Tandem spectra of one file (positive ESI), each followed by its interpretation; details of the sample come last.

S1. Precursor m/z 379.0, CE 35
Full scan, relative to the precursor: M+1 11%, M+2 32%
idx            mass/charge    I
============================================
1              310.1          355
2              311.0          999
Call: Likely inorganic or metal-containing ion. This scan alone may not settle the call. Confidence 0.78. Eluted at 52.1 min.

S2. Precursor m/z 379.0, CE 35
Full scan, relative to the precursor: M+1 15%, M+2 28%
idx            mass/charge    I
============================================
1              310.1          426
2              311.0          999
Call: Likely inorganic or metal-containing ion. This scan alone may not settle the call. Confidence 0.78. Eluted at 52.1 min.

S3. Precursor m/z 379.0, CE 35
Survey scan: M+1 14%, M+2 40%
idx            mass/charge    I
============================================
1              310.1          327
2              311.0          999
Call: Likely inorganic or metal-containing ion. This scan alone may not settle the call. Confidence 0.78. Eluted at 52.2 min.

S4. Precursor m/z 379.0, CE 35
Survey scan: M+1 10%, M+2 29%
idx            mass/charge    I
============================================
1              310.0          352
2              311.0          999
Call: Likely inorganic or metal-containing ion. This scan alone may not settle the call. Confidence 0.78. Eluted at 52.2 min.

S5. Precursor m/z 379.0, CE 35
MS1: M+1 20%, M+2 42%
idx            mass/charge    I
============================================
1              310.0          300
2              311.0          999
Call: Likely inorganic or metal-containing ion. This scan alone may not settle the call. Confidence 0.78. Eluted at 52.3 min.

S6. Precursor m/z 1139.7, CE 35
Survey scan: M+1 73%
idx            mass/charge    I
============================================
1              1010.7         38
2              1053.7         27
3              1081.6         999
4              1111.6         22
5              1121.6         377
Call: Tentatively Aureobasidin A, CCC(C)C1NC(=O)C2CCCN2C(=O)C(Cc2ccccc2)N(C)C(=O)C(Cc2ccccc2)NC(=O)C(C(C)C)N(C)C(=O)C(C(C)CC)OC(=O)C(C(C)(C)O)N(C)C(=O)C(CC(C)C)NC(=O)C(C(C)C)N(C)C1=O or a related isomer (C60H92N8O11, [M+K]+). Another ion of the same compound would help confirm this. Confidence 0.50. Eluted at 55.0 min.

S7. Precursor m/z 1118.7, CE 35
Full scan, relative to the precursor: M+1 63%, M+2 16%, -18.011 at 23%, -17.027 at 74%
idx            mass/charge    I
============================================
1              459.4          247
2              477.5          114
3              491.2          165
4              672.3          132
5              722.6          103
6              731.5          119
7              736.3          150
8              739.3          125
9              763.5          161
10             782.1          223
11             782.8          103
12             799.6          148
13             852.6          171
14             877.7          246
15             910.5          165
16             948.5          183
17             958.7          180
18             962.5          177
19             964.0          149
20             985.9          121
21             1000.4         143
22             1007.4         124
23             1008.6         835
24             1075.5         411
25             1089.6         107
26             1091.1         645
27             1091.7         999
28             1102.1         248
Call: Tentative composition C60H96N9O11+. Another ion of the same compound would help confirm this. Eluted at 55.0 min.

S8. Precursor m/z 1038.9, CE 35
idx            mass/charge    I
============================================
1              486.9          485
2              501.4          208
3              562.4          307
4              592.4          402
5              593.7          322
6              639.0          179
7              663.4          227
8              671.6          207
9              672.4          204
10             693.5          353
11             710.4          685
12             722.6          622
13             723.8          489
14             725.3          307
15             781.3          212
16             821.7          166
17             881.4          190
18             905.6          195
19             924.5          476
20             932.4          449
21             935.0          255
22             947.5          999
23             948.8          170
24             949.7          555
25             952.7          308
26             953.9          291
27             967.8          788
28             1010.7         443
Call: Tentative composition C67H124NO6+. Eluted at 55.0 min.

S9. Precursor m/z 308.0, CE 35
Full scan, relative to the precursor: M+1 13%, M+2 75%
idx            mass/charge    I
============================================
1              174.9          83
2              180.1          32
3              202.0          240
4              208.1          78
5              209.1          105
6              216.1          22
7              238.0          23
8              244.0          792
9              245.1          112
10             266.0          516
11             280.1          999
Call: Likely inorganic or metal-containing ion. This scan alone may not settle the call. Confidence 0.78. Eluted at 55.2 min.

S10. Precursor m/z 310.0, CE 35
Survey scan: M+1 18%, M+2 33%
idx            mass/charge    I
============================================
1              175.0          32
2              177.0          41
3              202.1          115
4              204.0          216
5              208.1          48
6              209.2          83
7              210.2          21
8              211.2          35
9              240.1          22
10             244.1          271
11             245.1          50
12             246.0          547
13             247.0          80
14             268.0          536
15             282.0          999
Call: Likely inorganic or metal-containing ion. This scan alone may not settle the call. Confidence 0.78. Eluted at 55.3 min.

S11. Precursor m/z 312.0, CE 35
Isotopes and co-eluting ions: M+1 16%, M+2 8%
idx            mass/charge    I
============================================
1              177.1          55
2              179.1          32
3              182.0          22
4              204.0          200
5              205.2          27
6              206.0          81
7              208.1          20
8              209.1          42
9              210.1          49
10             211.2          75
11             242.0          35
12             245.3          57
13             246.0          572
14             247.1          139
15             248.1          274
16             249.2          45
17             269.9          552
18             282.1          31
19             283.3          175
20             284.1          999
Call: Likely inorganic or metal-containing ion. This scan alone may not settle the call. Confidence 0.78. Eluted at 55.3 min.

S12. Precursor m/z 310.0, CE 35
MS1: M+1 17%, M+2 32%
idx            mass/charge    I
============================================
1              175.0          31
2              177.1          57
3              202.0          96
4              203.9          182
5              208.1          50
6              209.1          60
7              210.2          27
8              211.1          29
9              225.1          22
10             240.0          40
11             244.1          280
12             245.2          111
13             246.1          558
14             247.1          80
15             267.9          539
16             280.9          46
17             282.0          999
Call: Likely inorganic or metal-containing ion. This scan alone may not settle the call. Confidence 0.78. Eluted at 55.7 min.

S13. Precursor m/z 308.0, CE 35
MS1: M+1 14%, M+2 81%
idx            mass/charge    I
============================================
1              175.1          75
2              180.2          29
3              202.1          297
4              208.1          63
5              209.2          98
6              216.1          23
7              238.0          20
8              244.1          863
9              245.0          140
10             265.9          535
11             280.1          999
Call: Likely inorganic or metal-containing ion. This scan alone may not settle the call. Confidence 0.78. Eluted at 56.1 min.

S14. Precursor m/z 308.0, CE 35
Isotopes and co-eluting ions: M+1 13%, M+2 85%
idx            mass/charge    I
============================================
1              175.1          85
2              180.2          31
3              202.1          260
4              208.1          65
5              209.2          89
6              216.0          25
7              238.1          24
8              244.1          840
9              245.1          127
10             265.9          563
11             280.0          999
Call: Likely inorganic or metal-containing ion. This scan alone may not settle the call. Confidence 0.78. Eluted at 56.6 min.

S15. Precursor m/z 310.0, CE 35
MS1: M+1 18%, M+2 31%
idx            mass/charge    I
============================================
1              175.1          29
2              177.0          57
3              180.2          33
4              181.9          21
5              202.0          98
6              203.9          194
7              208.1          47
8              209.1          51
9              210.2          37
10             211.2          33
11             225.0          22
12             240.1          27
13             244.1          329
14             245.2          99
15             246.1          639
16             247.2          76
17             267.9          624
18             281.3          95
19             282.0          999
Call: Likely metal adduct ion. Confidence 0.61. Eluted at 56.9 min.

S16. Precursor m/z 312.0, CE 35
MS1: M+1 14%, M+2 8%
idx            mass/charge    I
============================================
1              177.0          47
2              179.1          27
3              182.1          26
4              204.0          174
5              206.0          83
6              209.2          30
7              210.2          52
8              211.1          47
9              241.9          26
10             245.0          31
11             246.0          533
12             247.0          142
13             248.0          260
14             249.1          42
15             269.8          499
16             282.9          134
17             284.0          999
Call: Likely inorganic or metal-containing ion. This scan alone may not settle the call. Confidence 0.78. Eluted at 56.9 min.

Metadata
Organism listed for the study: Brassica oleracea var. capitata
Mass spectrometer: LTQ-FT (Thermo Fisher Scientific)
Run details: cultivar: Satsukiou; organism: Brassica oleracea var. capitata; tissue: leaf
Title: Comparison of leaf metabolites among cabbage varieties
